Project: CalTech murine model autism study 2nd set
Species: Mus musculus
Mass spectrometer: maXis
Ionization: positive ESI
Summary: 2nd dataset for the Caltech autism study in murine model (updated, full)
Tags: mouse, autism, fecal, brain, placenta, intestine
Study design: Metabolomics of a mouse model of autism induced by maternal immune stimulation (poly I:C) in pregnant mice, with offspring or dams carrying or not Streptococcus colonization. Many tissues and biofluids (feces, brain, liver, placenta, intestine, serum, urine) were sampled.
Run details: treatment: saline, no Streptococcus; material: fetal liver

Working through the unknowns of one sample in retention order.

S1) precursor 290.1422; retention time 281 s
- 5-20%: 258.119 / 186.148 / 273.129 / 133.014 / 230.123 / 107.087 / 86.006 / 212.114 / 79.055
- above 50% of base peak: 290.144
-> Ion formula probably C13H24NO4S+. This scan alone may not settle the call.

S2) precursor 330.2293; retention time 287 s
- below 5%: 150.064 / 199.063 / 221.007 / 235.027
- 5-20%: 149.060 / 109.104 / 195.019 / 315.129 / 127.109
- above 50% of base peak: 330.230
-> Ion formula probably C17H32NO5+. This scan alone may not settle the call.

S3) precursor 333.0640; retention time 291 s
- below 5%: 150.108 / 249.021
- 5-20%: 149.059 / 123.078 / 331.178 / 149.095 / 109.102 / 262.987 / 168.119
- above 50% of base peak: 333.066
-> The ion is C12H14N4NaO4S+. This ion alone may not settle the call.

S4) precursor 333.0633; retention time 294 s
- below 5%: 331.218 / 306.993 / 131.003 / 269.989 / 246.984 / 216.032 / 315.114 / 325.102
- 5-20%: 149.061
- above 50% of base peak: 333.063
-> The ion is C12H14N4NaO4S+. This ion alone may not settle the call.

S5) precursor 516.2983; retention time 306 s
- 5-20%: 161.133 [C12H17+] / 426.954 / 338.265 / 514.245 / 214.137 [C15H18O+•]
- 20-50%: 126.022 [C2H8NO3S+] / 462.266 [C26H40NO4S+] / 337.251 [C24H33O+] / 498.291 [C26H44NO6S+]
- above 50% of base peak: 480.278 [C26H42NO5S+]
-> Likely taurohyocholic acid, CC(CCC(=O)NCCS(=O)(=O)O)C1CCC2C3C(O)C(O)C4CC(O)CCC4(C)C3CCC12C or a close isomer (C26H45NO7S, [M+H]+). Likely class: Steroids and steroid derivatives. Confidence 0.72.
Structure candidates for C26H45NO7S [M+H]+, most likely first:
  16% taurohyocholic acid, CC(CCC(=O)NCCS(=O)(=O)O)C1CCC2C3C(O)C(O)C4CC(O)CCC4(C)C3CCC12C
  7% CC(CCC(=O)NCCS(=O)(=O)O)C1CCC2C3(O)CCC4CC(O)CCC4(C)C3CC(O)C12C
  77% none of these

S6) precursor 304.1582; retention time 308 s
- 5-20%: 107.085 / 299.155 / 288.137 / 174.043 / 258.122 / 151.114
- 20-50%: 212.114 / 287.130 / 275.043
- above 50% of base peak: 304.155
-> Mass differences fit NH3 to 287.130. Small ions: 107.085 C8H11+.

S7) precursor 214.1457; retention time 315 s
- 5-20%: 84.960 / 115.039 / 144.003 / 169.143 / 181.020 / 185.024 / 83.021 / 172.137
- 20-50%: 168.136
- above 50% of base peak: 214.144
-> The ion is C11H20NO3+. This scan alone may not settle the call.

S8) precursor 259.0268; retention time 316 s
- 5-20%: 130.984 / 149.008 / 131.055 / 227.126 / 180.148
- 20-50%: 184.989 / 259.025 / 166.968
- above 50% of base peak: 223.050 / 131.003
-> Reads as iron adduct ion (FeC9H15O5+). This scan alone may not settle the call. Confidence 0.78.

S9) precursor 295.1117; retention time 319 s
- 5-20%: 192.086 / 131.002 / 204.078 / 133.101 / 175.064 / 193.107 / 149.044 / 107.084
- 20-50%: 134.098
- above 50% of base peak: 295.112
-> Small ions: 134.098 C9H12N+, 133.101 C10H13+.

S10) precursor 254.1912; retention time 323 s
- below 5%: 210.125 / 228.881 / 180.075 / 195.019 / 212.145 [C15H18N+] / 113.842 / 167.067
- 5-20%: 225.151
- 20-50%: 224.145 [C16H18N+]
- above 50% of base peak: 254.191 [C18H24N+ (precursor)]
-> Ion formula probably C18H24N+. This scan alone may not settle the call. Confidence 0.82.

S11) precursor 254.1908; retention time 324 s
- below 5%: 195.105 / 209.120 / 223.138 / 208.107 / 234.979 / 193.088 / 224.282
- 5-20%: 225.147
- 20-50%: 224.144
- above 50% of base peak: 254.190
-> Ion formula probably C18H24N+.

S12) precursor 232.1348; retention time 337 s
- 5-20%: 152.027 / 171.030 / 194.063 / 161.026 / 216.014 / 232.136 [C14H18NO2+ (precursor)] / 94.068 / 146.974 / 211.030
- above 50% of base peak: 139.075 [C8H11O2+]
-> The ion is C14H18NO2+. This scan alone may not settle the call. Confidence 0.93.

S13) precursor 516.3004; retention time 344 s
- 5-20%: 319.245 [C21H35S+] / 498.254 / 126.023 [C2H8NO3S+] / 337.254 / 173.130
- 20-50%: 480.282 [C26H42NO5S+] / 481.283 / 498.297 / 463.267
- above 50% of base peak: 462.271 [C26H40NO4S+]
-> Likely formula C26H45NO7S ([M+H]+, ion C26H46NO7S+). Likely class: Steroids and steroid derivatives. Confidence 0.71.
Structure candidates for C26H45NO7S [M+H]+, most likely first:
  19% taurohyocholic acid, CC(CCC(=O)NCCS(=O)(=O)O)C1CCC2C3C(O)C(O)C4CC(O)CCC4(C)C3CCC12C
  4% CC(CCC(=O)NCCS(=O)(=O)O)C1CCC2C3(O)CCC4CC(O)CCC4(C)C3CC(O)C12C
  77% none of these

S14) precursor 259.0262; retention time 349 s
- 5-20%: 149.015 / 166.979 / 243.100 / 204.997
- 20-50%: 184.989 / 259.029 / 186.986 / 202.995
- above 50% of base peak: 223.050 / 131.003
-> Reads as iron adduct ion (FeC9H15O5+). This scan alone may not settle the call. Confidence 0.73.

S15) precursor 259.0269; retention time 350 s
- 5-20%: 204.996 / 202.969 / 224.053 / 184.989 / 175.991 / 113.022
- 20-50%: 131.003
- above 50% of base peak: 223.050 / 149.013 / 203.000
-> Reads as iron adduct ion (FeC9H15O5+). This scan alone may not settle the call. Confidence 0.65.
